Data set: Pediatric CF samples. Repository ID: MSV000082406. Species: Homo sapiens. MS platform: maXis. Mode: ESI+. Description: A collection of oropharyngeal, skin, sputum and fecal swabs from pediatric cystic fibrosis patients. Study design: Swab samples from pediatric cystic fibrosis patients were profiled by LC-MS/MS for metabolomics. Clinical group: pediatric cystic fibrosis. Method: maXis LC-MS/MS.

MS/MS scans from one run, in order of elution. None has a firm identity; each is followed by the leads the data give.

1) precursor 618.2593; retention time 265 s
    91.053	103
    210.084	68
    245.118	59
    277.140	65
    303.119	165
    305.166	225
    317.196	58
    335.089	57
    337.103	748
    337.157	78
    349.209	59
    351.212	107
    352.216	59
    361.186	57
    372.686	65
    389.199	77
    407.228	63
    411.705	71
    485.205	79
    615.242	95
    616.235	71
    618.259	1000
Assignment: Ion formula probably C30H42NaO12+. What was isolated is the M+1 isotope of that ion. (p = 0.58)

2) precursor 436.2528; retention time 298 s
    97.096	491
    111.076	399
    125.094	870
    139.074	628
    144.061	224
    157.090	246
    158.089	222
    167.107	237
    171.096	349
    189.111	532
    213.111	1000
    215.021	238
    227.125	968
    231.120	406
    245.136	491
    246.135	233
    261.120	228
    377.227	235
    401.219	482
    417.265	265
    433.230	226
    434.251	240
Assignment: The ion is C20H38NO9+. This scan alone may not settle the call.

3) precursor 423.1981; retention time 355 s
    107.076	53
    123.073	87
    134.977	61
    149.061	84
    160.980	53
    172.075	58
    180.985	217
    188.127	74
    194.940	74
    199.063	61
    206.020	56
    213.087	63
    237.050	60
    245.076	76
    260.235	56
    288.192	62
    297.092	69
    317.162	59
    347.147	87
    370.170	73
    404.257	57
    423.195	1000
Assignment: Ion formula probably C20H32NaO8+. Another ion of the same compound would help confirm this.

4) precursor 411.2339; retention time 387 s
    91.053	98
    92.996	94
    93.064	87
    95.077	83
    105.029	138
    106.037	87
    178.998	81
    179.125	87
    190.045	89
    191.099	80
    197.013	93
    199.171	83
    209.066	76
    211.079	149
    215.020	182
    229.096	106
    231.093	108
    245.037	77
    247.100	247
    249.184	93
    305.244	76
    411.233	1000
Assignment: Ion formula probably C20H36NaO7+. Another ion of the same compound would help confirm this.

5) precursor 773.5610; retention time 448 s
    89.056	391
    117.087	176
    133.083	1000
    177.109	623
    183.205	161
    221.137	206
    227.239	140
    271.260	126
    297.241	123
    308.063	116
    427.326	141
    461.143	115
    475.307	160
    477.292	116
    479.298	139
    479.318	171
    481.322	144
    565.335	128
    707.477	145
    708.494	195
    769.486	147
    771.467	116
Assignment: Ion formula probably C39H81O14+. Another ion of the same compound would help confirm this. Some main peaks are unassigned, so the spectrum may be mixed.

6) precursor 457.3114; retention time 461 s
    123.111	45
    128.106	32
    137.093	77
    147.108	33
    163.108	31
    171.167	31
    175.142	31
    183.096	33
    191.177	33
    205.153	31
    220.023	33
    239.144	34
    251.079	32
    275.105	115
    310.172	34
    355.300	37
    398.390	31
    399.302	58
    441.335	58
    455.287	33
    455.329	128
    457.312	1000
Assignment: No formula scored well. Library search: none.

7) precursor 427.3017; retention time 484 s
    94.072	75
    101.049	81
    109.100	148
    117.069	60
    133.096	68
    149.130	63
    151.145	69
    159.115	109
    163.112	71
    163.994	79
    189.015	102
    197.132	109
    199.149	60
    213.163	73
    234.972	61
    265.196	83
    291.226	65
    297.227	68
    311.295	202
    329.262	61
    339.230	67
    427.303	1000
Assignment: By mass alone: 133.096 C5H13N2O2+, 117.069 C9H9+. No formula scored well. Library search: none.

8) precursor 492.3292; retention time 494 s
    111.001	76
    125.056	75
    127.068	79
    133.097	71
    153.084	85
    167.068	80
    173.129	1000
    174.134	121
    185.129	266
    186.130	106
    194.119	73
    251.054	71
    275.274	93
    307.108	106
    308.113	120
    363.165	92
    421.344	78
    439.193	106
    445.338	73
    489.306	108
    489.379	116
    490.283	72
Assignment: Ion formula probably C28H46NO6+. Some main peaks are unassigned, so the spectrum may be mixed.

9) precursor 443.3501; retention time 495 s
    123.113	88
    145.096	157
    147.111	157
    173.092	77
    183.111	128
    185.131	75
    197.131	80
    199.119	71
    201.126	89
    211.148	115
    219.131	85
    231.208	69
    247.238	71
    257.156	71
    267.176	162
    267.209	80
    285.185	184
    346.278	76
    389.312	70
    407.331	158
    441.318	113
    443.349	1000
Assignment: The ion is C29H47O3+.

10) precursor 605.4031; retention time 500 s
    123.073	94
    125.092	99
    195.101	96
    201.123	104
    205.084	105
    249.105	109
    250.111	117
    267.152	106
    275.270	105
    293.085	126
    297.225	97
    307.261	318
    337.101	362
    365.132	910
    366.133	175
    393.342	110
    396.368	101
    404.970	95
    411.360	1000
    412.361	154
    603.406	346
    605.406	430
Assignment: Ion formula probably C35H57O8+. This scan alone may not settle the call.

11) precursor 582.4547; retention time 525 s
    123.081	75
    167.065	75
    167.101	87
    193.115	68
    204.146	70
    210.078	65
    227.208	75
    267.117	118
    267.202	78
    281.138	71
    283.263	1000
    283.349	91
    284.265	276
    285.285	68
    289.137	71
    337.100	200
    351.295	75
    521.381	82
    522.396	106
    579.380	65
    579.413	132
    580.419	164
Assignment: By mass alone: 123.081 C8H11O+. No formula scored well. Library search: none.

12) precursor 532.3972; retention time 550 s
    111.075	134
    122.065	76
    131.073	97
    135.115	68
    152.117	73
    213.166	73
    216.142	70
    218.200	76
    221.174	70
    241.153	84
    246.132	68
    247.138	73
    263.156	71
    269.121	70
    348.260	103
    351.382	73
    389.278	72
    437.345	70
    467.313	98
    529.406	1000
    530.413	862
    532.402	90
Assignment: Ion formula probably C32H54NO5+. Some main peaks are unassigned, so the spectrum may be mixed.

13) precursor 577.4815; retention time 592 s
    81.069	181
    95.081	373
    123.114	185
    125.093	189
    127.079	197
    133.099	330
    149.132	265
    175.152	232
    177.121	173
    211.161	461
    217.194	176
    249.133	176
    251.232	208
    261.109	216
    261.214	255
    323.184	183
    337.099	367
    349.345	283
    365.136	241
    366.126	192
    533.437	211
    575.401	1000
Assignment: Ion formula probably C36H65O5+. Some main peaks are unassigned, so the spectrum may be mixed.

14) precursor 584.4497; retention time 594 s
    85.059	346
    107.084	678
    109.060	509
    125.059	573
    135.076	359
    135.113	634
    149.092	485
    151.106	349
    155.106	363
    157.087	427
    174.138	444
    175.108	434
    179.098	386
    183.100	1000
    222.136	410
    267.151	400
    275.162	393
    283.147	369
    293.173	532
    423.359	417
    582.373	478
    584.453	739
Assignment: Ion formula probably C33H62NO7+. This scan alone may not settle the call.

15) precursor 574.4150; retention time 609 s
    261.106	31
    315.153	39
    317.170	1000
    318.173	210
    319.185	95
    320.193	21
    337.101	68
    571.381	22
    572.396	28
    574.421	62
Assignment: Ion formula probably C33H58NaO6+. What was isolated is the M+1 isotope of that ion. (p = 0.76)

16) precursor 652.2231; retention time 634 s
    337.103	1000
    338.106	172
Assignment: Ranked ion formulas (unconfirmed): C25H43NNaO15S+ 0.12. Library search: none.

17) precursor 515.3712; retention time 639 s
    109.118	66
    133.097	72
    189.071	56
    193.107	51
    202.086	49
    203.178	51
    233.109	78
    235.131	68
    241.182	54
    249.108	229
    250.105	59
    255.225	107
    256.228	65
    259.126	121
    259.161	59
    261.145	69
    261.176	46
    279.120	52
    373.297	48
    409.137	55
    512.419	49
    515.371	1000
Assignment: Ion formula probably C30H52NaO5+. This scan alone may not settle the call.

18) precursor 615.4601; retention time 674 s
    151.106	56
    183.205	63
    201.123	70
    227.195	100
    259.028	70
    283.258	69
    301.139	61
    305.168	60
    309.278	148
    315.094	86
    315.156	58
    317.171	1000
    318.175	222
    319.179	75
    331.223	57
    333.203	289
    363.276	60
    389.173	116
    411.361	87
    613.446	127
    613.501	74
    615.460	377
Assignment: Ion formula probably C36H64NaO6+. This scan alone may not settle the call. (p = 0.59).
Fragment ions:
  m/z 301.139 C16H22NaO4+
  m/z 309.278 C20H37O2+
  m/z 315.156 C17H24NaO4+
  m/z 317.171 C17H26NaO4+
  m/z 331.223 C19H32NaO3+
  m/z 411.361 C29H47O+
  m/z 615.460 precursor

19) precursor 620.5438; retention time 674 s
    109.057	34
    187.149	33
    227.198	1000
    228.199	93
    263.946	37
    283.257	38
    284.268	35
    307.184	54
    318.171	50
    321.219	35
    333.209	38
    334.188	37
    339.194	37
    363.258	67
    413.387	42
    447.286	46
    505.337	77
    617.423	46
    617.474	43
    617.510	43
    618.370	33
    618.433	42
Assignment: Ion formula probably C35H74NO7+. This scan alone may not settle the call. Some main peaks are unassigned, so the spectrum may be mixed.

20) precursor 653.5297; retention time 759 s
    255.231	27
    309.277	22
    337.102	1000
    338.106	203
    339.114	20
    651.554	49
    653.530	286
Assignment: Ranked ion formulas (unconfirmed): C37H74NaO7+ 0.20. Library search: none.

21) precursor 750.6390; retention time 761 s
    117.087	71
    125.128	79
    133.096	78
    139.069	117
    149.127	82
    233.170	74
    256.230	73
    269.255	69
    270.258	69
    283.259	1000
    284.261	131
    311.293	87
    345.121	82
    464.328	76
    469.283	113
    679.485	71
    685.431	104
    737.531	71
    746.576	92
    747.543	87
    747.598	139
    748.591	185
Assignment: By mass alone: 149.127 C6H17N2O2+, 133.096 C5H13N2O2+. No formula scored well. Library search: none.

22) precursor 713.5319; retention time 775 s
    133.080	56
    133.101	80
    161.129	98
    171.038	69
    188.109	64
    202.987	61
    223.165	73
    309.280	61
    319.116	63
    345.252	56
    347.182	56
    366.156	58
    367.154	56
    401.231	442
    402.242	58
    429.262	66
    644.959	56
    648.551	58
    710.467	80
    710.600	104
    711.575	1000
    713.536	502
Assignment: By mass alone: 133.101 C10H13+. No formula scored well. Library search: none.
